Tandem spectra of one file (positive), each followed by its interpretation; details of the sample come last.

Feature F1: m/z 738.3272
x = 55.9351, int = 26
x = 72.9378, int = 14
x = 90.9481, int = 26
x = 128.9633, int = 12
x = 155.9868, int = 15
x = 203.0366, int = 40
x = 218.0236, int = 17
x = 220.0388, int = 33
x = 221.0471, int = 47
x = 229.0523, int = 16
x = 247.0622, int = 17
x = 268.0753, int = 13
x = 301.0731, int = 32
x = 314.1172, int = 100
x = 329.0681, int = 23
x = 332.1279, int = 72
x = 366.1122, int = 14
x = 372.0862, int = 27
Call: Formula: undetermined. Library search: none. Retention time: 393 s.

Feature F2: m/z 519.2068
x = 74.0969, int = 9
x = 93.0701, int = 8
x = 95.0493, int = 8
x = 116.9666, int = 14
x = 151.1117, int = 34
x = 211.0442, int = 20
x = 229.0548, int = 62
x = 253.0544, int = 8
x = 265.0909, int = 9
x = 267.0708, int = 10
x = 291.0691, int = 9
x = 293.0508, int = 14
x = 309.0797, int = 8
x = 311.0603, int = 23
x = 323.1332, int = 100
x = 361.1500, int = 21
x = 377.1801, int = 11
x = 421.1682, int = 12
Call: Small ions: 151.1117 C10H15O+, 95.0493 C6H7O+, 93.0701 C7H9+, 74.0969 C4H12N+. Formula: undetermined. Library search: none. Retention time: 393 s.

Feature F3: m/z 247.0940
x = 56.9655, int = 13
x = 69.0705, int = 18, label = C5H9+
x = 72.0448, int = 32
x = 93.0705, int = 15, label = C7H9+
x = 95.0861, int = 12, label = C7H11+
x = 105.0702, int = 10, label = C8H9+
x = 107.0860, int = 12, label = C8H11+
x = 109.1014, int = 12, label = C8H13+
x = 112.0759, int = 26
x = 135.1172, int = 13, label = C10H15+
x = 145.1012, int = 12, label = C11H13+
x = 157.0172, int = 11
x = 159.1165, int = 10
x = 162.0555, int = 12
x = 202.0895, int = 9
x = 219.0172, int = 12
x = 219.1385, int = 10
x = 247.0943, int = 100, label = C12H16NaO4+ (precursor)
Call: Best ion formula, uncertain: C12H16NaO4+. (p = 0.58). Retention time: 394 s.

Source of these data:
Mass spectrometer: Q Exactive HF
Preparation in this study: Culture supernatant extracted by solid phase extraction (PPL); untargeted LC-MS/MS on Q Exactive HF.
Sample: extract: solid phase extraction (PPL); material: culture supernatant
Study: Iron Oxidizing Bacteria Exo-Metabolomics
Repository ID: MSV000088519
